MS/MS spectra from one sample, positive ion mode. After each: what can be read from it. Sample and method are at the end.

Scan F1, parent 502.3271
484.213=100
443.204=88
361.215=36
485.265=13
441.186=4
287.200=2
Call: Tentative composition C26H49NO6P+. This scan alone may not settle the call. Retention time: 413 s.

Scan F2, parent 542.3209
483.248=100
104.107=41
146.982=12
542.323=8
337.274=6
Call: Ion C26H50NNaO7P+, likely [M+Na]+ of C26H50NO7P; structure open. Class: Glycerophospholipids. Retention time: 427 s.
Assigned peaks: 104.107 C5H14NO+ | 146.982 C2H5NaO4P+ | 337.274 C21H37O3+ | 483.248 C23H41NaO7P+ (C3H9N lost) | 542.323 precursor

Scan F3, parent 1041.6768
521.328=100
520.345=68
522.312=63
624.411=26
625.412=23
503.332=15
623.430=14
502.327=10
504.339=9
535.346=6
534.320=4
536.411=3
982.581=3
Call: Tentative composition C52H101N2O14P2+. The selected precursor is its M+2 isotope peak. Retention time: 413 s.

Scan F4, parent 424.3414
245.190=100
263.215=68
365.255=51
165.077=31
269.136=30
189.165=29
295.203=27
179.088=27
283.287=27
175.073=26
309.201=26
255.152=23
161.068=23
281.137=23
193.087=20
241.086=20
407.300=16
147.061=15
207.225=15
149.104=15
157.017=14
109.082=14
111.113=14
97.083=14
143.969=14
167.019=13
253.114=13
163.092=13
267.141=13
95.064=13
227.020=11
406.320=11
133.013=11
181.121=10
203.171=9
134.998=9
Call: Tentative composition C25H46NO4+. This scan alone may not settle the call. Retention time: 396 s.

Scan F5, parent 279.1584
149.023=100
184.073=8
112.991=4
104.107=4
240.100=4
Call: Ion C16H23O4+, likely [M+H]+ of C16H22O4; structure open. This scan alone may not settle the call. Retention time: 414 s.
Possible structures for C16H22O4 [M+H]+ (probability): Dibutyl phthalate, CCCCOC(=O)c1ccccc1C(=O)OCCCC, p=23% | Diisobutyl phthalate, CC(C)COC(=O)c1ccccc1C(=O)OCC(C)C, p=6% | Octyl hydrogen phthalate, CCCCCCCCOC(=O)c1ccccc1C(=O)O, p=6% | none of these, p=65%
Assigned peaks: 149.023 C8H5O3+

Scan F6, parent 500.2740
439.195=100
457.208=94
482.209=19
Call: The ion is C23H44NNaO7P+. This scan alone may not settle the call. Some main peaks are unassigned, so the spectrum may be mixed. Retention time: 424 s.

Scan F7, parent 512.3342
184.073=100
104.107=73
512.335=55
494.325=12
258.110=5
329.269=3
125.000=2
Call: Tentatively the lipid LPC 16:0;O (C24H50NO8P, [M+H]+). Retention time: 398 s.
Assigned peaks: 104.107 C5H14NO+ | 184.073 C5H15NO4P+ | 258.110 C8H21NO6P+ | 494.325 C24H49NO7P+ (H2O lost) | 512.335 precursor

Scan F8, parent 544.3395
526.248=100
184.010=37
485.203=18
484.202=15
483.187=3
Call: The ion is C28H51NO7P+. This scan alone may not settle the call. Some main peaks are unassigned, so the spectrum may be mixed. Retention time: 425 s.

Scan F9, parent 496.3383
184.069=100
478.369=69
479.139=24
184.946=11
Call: Tentative composition C24H51NO7P+. Some main peaks are unassigned, so the spectrum may be mixed. Retention time: 431 s.

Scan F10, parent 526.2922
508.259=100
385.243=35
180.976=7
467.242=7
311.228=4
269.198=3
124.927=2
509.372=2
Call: [M+H]+ of C30H35N7O2; a weak lead is Almonertinib, C=CC(=O)Nc1cc(Nc2nccc(-c3cn(C4CC4)c4ccccc34)n2)c(OC)cc1N(C)CCN(C)C or something close to it. This scan alone may not settle the call. Retention time: 404 s.
Possible structures for C30H35N7O2 [M+H]+ (probability): Almonertinib, C=CC(=O)Nc1cc(Nc2nccc(-c3cn(C4CC4)c4ccccc34)n2)c(OC)cc1N(C)CCN(C)C, p=18% | none of these, p=82%
Assigned peaks: 508.259 C30H32N6O2+•

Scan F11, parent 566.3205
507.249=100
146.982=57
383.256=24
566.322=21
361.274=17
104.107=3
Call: Likely the lipid LPC 20:4 (C28H50NO7P, [M+Na]+). Retention time: 392 s.
Assigned peaks: 146.982 C2H5NaO4P+ | 361.274 C23H37O3+ | 507.249 C25H41NaO7P+ (C3H9N lost) | 566.322 precursor

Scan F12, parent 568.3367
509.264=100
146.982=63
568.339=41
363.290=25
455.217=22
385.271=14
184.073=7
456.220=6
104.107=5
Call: Likely the lipid LPC 20:3 (C28H52NO7P, [M+Na]+). This scan alone may not settle the call. Retention time: 422 s.
Assigned peaks: 104.107 C5H14NO+ | 146.982 C2H5NaO4P+ | 363.290 C23H39O3+ | 455.217 C21H37NaO7P+ | 509.264 C25H43NaO7P+ (C3H9N lost) | 568.339 precursor

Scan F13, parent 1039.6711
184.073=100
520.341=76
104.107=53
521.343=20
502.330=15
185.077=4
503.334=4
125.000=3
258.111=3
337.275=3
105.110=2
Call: Tentative composition C52H101N2O14P2+. Class: Glycerophospholipids. Retention time: 409 s.
Assigned peaks: 104.107 C5H14NO+ | 184.073 C5H15NO4P+

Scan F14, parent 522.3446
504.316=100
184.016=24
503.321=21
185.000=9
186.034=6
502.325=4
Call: Tentative composition C26H51NO7P+. The selected precursor is its M+2 isotope peak. Retention time: 409 s.

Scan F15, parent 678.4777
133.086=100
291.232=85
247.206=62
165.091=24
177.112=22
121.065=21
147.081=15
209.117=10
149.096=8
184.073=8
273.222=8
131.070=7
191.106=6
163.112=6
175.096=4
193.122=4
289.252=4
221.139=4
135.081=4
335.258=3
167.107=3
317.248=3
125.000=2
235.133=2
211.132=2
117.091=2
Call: [M+NH4]+ of C35H64O11; a weak lead is CCCCCCCCCc1ccc(OCCOCCOCCOCCOCCOCCOCCOCCOCCOCCO)cc1 or something close to it. Class: Phenol ethers. Retention time: 389 s.
Possible structures for C35H64O11 [M+NH4]+ (probability): CCCCCCCCCc1ccc(OCCOCCOCCOCCOCCOCCOCCOCCOCCOCCO)cc1, p=34% | CC(C)CC(C)CC(C)c1ccc(OCCOCCOCCOCCOCCOCCOCCOCCOCCOCCO)cc1, p=6% | CCC(C)CCC(CC)c1ccc(OCCOCCOCCOCCOCCOCCOCCOCCOCCOCCO)cc1, p=6% | CCCCCCC(C)(C)c1ccc(OCCOCCOCCOCCOCCOCCOCCOCCOCCOCCO)cc1, p=4% | CC(C)CCCCCCc1ccc(OCCOCCOCCOCCOCCOCCOCCOCCOCCOCCO)cc1, p=3% | none of these, p=47%
Assigned peaks: 121.065 C8H9O+ | 131.070 C6H11O3+ | 133.086 C6H13O3+ | 147.081 C10H11O+ | 149.096 C10H13O+ | 163.112 C11H15O+ | 165.091 C10H13O2+ | 175.096 C8H15O4+ | 177.112 C8H17O4+ | 191.106 C12H15O2+ | 193.122 C12H17O2+ | 209.117 C12H17O3+ | 247.206 C17H27O+ | 273.222 C19H29O+ | 291.232 C19H31O2+

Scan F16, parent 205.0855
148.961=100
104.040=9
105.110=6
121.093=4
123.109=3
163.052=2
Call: Tentative composition C12H13O3+. This scan alone may not settle the call. Some main peaks are unassigned, so the spectrum may be mixed. Retention time: 421 s.

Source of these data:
Instrument: LTQ Velos ETD
Study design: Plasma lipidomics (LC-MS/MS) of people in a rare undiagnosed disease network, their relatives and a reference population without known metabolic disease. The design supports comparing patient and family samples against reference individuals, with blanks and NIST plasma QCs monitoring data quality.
Method: LC-MS/MS lipidomics positive mode
Run type: pooled QC
Project: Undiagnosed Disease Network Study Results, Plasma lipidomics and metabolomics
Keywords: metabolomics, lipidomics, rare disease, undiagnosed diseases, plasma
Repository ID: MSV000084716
